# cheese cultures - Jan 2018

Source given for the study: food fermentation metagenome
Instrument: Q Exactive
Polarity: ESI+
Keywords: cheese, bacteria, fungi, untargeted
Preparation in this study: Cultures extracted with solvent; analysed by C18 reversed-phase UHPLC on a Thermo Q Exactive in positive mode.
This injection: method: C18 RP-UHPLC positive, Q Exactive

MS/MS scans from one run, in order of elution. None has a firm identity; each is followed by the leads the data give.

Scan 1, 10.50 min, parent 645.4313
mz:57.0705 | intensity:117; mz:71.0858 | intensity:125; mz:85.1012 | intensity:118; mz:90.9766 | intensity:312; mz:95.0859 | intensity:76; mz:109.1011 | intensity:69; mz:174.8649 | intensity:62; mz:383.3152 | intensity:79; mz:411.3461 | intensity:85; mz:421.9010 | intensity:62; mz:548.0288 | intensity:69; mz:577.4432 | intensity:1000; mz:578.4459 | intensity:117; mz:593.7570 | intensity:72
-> Fragments with one fitting formula: 109.1011 C8H13+, 95.0859 C7H11+, 85.1012 C6H13+, 71.0858 C5H11+, 57.0705 C4H9+.

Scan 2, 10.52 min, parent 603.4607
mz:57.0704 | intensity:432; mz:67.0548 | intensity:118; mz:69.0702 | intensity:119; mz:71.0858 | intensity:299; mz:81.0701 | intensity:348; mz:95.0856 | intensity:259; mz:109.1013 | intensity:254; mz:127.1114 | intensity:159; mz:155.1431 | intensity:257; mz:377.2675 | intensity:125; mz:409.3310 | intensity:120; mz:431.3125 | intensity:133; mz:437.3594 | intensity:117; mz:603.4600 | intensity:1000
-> C35H64NaO6+; most likely C35H64O6 as [M+Na]+. No structure assigned. Class: Glycerolipids.
Peak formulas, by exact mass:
- m/z 57.0704 C4H9+
- m/z 67.0548 C5H7+
- m/z 69.0702 C5H9+
- m/z 71.0858 C5H11+
- m/z 81.0701 C6H9+
- m/z 95.0856 C7H11+
- m/z 109.1013 C8H13+
- m/z 127.1114 C8H15O+
- m/z 155.1431 C10H19O+
- m/z 409.3310 C25H45O4+
- m/z 431.3125 C25H44NaO4+
- m/z 437.3594 C25H50NaO4+
- m/z 603.4600 precursor

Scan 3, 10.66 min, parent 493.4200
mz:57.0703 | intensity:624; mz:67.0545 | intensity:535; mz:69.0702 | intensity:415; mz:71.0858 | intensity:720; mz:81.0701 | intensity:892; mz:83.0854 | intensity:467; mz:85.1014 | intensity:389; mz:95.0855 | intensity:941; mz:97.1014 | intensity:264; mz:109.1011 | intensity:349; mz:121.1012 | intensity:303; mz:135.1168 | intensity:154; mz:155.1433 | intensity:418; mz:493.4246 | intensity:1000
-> Fragments with one fitting formula: 155.1433 C10H19O+, 135.1168 C10H15+, 121.1012 C9H13+, 109.1011 C8H13+, 97.1014 C7H13+, 95.0855 C7H11+, 85.1014 C6H13+, 83.0854 C6H11+, 81.0701 C6H9+, 71.0858 C5H11+, 69.0702 C5H9+, 67.0545 C5H7+, 57.0703 C4H9+. Formula candidates: C26H57N2O6+ (score 0.09, explains 95%).

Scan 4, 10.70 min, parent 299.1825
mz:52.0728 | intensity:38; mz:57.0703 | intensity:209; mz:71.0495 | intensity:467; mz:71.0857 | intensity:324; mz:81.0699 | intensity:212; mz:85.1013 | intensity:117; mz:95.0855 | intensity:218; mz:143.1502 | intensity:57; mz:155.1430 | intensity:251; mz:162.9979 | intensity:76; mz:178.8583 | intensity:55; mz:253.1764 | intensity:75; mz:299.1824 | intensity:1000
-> Precursor loses CH2O2 to 253.1764. Fragments with one fitting formula: 155.1430 C10H19O+, 95.0855 C7H11+, 85.1013 C6H13+, 81.0699 C6H9+, 71.0857 C5H11+, 71.0495 C4H7O+, 57.0703 C4H9+. Formula candidates: C14H28NaO5+ (score 0.16, explains 80%).

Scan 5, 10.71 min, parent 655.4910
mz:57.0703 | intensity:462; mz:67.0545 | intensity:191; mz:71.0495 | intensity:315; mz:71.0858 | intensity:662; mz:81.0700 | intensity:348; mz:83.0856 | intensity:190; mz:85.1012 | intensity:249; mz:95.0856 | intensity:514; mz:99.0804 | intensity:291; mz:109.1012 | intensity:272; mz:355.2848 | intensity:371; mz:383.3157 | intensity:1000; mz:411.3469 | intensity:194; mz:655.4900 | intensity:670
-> Fragments with one fitting formula: 109.1012 C8H13+, 99.0804 C6H11O+, 95.0856 C7H11+, 85.1012 C6H13+, 83.0856 C6H11+, 81.0700 C6H9+, 71.0858 C5H11+, 71.0495 C4H7O+, 67.0545 C5H7+, 57.0703 C4H9+. Formula candidates: C41H67O6+ (score 0.16, explains 97%).

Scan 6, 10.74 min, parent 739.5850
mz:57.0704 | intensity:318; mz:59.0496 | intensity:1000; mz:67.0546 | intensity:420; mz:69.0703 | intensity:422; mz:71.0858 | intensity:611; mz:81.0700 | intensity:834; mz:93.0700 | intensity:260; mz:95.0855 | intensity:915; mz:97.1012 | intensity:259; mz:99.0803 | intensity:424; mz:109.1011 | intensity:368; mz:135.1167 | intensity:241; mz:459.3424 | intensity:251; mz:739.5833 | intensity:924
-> C45H80NaO6+; most likely C45H80O6 as [M+Na]+. No structure assigned. Class: Glycerolipids.
Peak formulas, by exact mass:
- m/z 57.0704 C4H9+
- m/z 59.0496 C3H7O+
- m/z 67.0546 C5H7+
- m/z 69.0703 C5H9+
- m/z 71.0858 C5H11+
- m/z 81.0700 C6H9+
- m/z 93.0700 C7H9+
- m/z 95.0855 C7H11+
- m/z 97.1012 C7H13+
- m/z 99.0803 C6H11O+
- m/z 109.1011 C8H13+
- m/z 135.1167 C10H15+
- m/z 739.5833 precursor

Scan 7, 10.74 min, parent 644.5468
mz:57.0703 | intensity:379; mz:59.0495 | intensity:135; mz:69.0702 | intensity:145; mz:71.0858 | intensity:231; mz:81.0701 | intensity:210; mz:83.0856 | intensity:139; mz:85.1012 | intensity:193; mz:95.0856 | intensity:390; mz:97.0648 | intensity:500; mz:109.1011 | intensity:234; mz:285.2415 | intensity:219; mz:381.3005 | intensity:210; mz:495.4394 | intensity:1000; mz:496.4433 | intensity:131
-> Best ion formula, uncertain: C37H74NO7+.
Peak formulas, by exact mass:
- m/z 57.0703 C4H9+
- m/z 59.0495 C3H7O+
- m/z 69.0702 C5H9+
- m/z 71.0858 C5H11+
- m/z 81.0701 C6H9+
- m/z 83.0856 C6H11+
- m/z 85.1012 C6H13+
- m/z 95.0856 C7H11+
- m/z 97.0648 C6H9O+
- m/z 109.1011 C8H13+
- m/z 285.2415 C17H33O3+
- m/z 495.4394 C31H59O4+

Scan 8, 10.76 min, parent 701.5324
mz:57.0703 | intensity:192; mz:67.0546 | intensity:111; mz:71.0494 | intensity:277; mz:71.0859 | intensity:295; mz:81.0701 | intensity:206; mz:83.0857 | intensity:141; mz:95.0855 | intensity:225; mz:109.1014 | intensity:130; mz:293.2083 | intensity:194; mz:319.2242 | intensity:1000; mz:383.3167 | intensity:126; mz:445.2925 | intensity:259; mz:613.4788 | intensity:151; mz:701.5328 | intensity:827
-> Fragments with one fitting formula: 109.1014 C8H13+, 95.0855 C7H11+, 83.0857 C6H11+, 81.0701 C6H9+, 71.0859 C5H11+, 71.0494 C4H7O+, 67.0546 C5H7+, 57.0703 C4H9+.
